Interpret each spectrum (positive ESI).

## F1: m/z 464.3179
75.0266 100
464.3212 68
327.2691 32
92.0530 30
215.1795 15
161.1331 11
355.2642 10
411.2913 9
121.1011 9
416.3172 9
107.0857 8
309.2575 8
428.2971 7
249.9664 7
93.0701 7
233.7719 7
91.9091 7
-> Best ion formula, uncertain: C27H46NO3S+. Likely class: Steroids and steroid derivatives. It comes off at 323 s.
Chance of each structure for C27H45NO3S [M+H]+: CSCCNC(=O)CCC(C)C1CCC2C3CCC4CC(O)CCC4(C)C3CC(=O)C12C (in silico) 0.14; other 0.86
Peak formulas, by exact mass: 75.0266 C3H7S+; 92.0530 C3H10NS+; 93.0701 C7H9+; 107.0857 C8H11+; 121.1011 C9H13+; 161.1331 C12H17+; 215.1795 C16H23+; 309.2575 C23H33+; 327.2691 C23H35O+; 355.2642 C24H35O2+; 411.2913 C24H43O3S+ (C3H3N lost); 416.3172 C26H42NO3+ (CH4S lost); 428.2971 C27H42NOS+ (2 H2O lost); 464.3212 precursor

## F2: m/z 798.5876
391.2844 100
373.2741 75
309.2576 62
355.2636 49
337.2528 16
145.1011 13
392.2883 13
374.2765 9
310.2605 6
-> Likely 12-Ketolithocholic acid, CC(CCC(=O)O)C1CCC2C3CCC4CC(O)CCC4(C)C3CC(=O)C12C or a close isomer (C24H38O4, [2M+NH4]+). Likely class: Steroids and steroid derivatives. This ion alone may not settle the call. It comes off at 326 s.
Peak formulas, by exact mass: 145.1011 C11H13+; 309.2576 C23H33+; 337.2528 C24H33O+; 355.2636 C24H35O2+; 373.2741 C24H37O3+; 391.2844 C24H39O4+

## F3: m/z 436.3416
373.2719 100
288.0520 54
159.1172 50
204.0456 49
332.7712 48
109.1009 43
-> Best ion formula, uncertain: C26H46NO4+. It comes off at 326 s.

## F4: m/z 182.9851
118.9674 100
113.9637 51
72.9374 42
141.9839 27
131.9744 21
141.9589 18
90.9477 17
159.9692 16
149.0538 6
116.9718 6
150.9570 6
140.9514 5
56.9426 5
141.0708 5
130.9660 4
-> Reads as inorganic or metal-containing ion. It comes off at 328 s.

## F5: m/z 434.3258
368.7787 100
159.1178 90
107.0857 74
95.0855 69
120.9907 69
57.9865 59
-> Best ion formula, uncertain: C26H44NO4+. It comes off at 331 s.
Chance of each structure for C26H40O4 [M+NH4]+: COC(=O)C1CCC2C(CC3C4CCC5C(C)(C)C(O)CCC56CC46CCC23C)O1 0.09; CC1(C)C2CCC3C4(C)CCC(C5COC(=O)C5)C4(C)CCC34CC24CCC1(O)O 0.03; other 0.88
Peak formulas, by exact mass: 95.0855 C7H11+; 107.0857 C8H11+; 159.1178 C12H15+

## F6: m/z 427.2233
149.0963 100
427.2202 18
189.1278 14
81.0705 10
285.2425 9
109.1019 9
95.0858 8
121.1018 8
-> Fragments with one fitting formula: 149.0963 C10H13O+, 121.1018 C9H13+, 109.1019 C8H13+, 95.0858 C7H11+, 81.0705 C6H9+. Candidate ion formulas, none certain: C22H36O6P+, score 0.38. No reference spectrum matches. It comes off at 331 s.

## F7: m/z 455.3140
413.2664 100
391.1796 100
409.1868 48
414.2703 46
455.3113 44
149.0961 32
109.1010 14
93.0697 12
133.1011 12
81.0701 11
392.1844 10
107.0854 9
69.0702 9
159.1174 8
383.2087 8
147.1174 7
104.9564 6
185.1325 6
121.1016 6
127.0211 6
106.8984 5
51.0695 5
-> Best ion formula, uncertain: C27H44NaO4+. This scan alone may not settle the call. It comes off at 332 s.

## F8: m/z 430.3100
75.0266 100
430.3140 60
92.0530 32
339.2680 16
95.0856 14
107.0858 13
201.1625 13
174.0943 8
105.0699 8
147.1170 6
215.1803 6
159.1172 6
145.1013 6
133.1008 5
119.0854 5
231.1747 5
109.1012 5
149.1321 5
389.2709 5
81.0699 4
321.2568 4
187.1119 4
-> Fragments with one fitting formula: 159.1172 C12H15+, 147.1170 C11H15+, 145.1013 C11H13+, 133.1008 C10H13+, 107.0858 C8H11+, 105.0699 C8H9+, 95.0856 C7H11+. No formula scored well. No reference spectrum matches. It comes off at 335 s.

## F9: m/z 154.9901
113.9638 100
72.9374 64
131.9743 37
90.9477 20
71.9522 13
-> Reads as inorganic or metal-containing ion. It comes off at 339 s.

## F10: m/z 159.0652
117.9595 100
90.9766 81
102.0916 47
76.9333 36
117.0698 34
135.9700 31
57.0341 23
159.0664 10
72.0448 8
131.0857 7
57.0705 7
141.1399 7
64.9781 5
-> Best ion formula, uncertain: C7H11O4+. It comes off at 341 s.

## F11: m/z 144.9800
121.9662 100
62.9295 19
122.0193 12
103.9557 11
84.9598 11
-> Reads as inorganic or metal-containing ion. It comes off at 342 s.

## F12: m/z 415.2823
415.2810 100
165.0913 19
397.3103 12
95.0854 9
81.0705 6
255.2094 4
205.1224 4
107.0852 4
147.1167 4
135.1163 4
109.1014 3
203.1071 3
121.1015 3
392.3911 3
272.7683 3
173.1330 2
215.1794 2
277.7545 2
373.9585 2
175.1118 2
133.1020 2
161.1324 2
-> Best ion formula, uncertain: C24H40NaO4+. It comes off at 342 s.
Chance of each structure for C24H40O4 [M+Na]+: Isodeoxycholic acid, CC(CCC(=O)O)C1CCC2C3C(O)CC4CCCCC4(C)C3CC(O)C12C 0.07; CC(CCC(=O)O)C1CCC2C3CCC4CC(O)CCC4(C)C3C(O)CC12C 0.06; CC(CCC(=O)O)C1CCC2C3CCC4(O)CC(O)CCC4(C)C3CCC12C 0.06; CC(CCC(=O)O)C1CC(O)C2C3CCC4CC(O)CCC4(C)C3CCC12C 0.04; 1beta,3alpha-Dihydroxy-5beta-cholan-24-oic Acid, CC(CCC(=O)O)C1CCC2C3CCC4CC(O)CC(O)C4(C)C3CCC12C 0.04; other 0.73
Peak formulas, by exact mass: 81.0705 C6H9+; 95.0854 C7H11+; 107.0852 C8H11+; 109.1014 C8H13+; 121.1015 C9H13+; 133.1020 C10H13+; 135.1163 C10H15+; 147.1167 C11H15+; 161.1324 C12H17+; 165.0913 C10H13O2+; 173.1330 C13H17+; 175.1118 C12H15O+; 203.1071 C13H15O2+; 205.1224 C13H17O2+; 215.1794 C16H23+; 415.2810 precursor

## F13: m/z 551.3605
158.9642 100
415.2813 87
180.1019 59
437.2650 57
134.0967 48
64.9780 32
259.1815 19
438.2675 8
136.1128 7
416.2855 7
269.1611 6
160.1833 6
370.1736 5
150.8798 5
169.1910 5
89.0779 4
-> Fragments with one fitting formula: 136.1128 C9H14N+, 134.0967 C9H12N+. No formula scored well. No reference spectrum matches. It comes off at 343 s.

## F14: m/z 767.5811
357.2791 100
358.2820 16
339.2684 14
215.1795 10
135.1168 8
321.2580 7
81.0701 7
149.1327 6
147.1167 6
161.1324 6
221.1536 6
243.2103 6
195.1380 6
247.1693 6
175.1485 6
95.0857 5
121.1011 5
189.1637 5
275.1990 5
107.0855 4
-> [M+H]+ of C48H78O7; a weak lead is CC(CCC(=O)OC1CCC2(C)C(CCC3C2CC(O)C2(C)C(C(C)CCC(=O)O)CCC32)C1)C1CCC2C3CCC4CC(O)CCC4(C)C3CC(O)C12C or something close to it. Likely class: Steroids and steroid derivatives. It comes off at 346 s.
Peak formulas, by exact mass: 81.0701 C6H9+; 95.0857 C7H11+; 107.0855 C8H11+; 121.1011 C9H13+; 135.1168 C10H15+; 147.1167 C11H15+; 149.1327 C11H17+; 161.1324 C12H17+; 175.1485 C13H19+; 189.1637 C14H21+; 195.1380 C12H19O2+; 215.1795 C16H23+; 221.1536 C14H21O2+; 243.2103 C18H27+; 247.1693 C16H23O2+; 321.2580 C24H33+; 339.2684 C24H35O+; 357.2791 C24H37O2+

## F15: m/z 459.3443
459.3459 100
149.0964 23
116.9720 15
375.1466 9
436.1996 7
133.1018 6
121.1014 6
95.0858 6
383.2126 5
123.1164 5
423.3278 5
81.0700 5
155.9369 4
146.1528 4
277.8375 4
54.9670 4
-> Best ion formula, uncertain: C29H47O4+. This scan alone may not settle the call. It comes off at 351 s.
Chance of each structure for C29H46O4 [M+H]+: CC(C)CCCC(C)C1CCC2C3C(=O)C=C4CC(O)(CC(=O)O)CCC4(C)C3CCC12C 0.12; other 0.88
Peak formulas, by exact mass: 81.0700 C6H9+; 95.0858 C7H11+; 121.1014 C9H13+; 123.1164 C9H15+; 133.1018 C10H13+; 149.0964 C10H13O+; 423.3278 C29H43O2+ (2 H2O lost); 459.3459 precursor

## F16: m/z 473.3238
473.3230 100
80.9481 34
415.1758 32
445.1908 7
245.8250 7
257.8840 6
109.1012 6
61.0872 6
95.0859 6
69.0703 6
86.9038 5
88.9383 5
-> Composition C27H46NaO5+; not identified further. This ion alone may not settle the call. It comes off at 351 s.

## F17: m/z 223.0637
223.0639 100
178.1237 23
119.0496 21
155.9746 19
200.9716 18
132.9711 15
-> Reads as inorganic or metal-containing ion. This scan alone may not settle the call. It comes off at 354 s.

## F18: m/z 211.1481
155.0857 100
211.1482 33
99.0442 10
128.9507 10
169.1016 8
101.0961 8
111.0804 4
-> Composition C16H19+; not identified further. This scan alone may not settle the call. It comes off at 355 s.
Peak formulas, by exact mass: 155.0857 C12H11+ (C4H8 lost); 169.1016 C13H13+ (C3H6 lost); 211.1482 precursor

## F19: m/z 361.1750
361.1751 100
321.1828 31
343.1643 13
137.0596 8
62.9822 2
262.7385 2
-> Neutral losses: H2O to 343.1643. Candidate ion formulas, none certain: C15H31NaO6P+, score 0.08. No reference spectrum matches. It comes off at 356 s.

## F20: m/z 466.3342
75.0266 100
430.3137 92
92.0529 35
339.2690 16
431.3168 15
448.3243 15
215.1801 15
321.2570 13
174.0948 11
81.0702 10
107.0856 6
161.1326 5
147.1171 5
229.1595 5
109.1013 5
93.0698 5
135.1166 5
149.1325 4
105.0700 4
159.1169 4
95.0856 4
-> [M+H]+ of C27H47NO3S; a weak lead is CSCCNC(=O)CCC(C)C1CCC2C3CCC4CC(O)CCC4(C)C3CC(O)C12C or something close to it. Likely class: Steroids and steroid derivatives. It comes off at 357 s.
Chance of each structure for C27H47NO3S [M+H]+: CSCCNC(=O)CCC(C)C1CCC2C3CCC4CC(O)CCC4(C)C3CC(O)C12C 0.30; CSCCNC(=O)CCC(C)C1CCC2C3C(O)CC4CC(O)CCC4(C)C3CCC12C 0.19; other 0.51
Peak formulas, by exact mass: 75.0266 C3H7S+; 81.0702 C6H9+; 92.0529 C3H10NS+; 93.0698 C7H9+; 95.0856 C7H11+; 105.0700 C8H9+; 107.0856 C8H11+; 109.1013 C8H13+; 135.1166 C10H15+; 147.1171 C11H15+; 149.1325 C11H17+; 159.1169 C12H15+; 161.1326 C12H17+; 174.0948 C8H16NOS+; 215.1801 C16H23+; 229.1595 C16H21O+; 321.2570 C24H33+; 339.2690 C24H35O+; 430.3137 C27H44NOS+ (2 H2O lost); 448.3243 C27H46NO2S+ (H2O lost)

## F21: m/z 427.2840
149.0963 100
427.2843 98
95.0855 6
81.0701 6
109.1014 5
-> Best ion formula, uncertain: C27H39O4+. It comes off at 358 s.
Peak formulas, by exact mass: 81.0701 C6H9+; 95.0855 C7H11+; 109.1014 C8H13+; 149.0963 C10H13O+; 427.2843 precursor

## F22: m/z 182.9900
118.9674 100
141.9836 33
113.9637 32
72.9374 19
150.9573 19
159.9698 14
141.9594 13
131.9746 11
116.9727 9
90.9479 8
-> Reads as inorganic or metal-containing ion. It comes off at 359 s.

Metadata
Organism or sample type: Rattus norvegicus
Acquired on: Q Exactive
Preparation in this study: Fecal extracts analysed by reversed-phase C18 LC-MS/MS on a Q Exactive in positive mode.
Run details: treatment: prebiotic diet; material: feces; setting: normal light-dark cycle
Study: ONR Primary - Rat - fecal
Tags: ONR, Stool, metabolomics, sleep, GNPS
MassIVE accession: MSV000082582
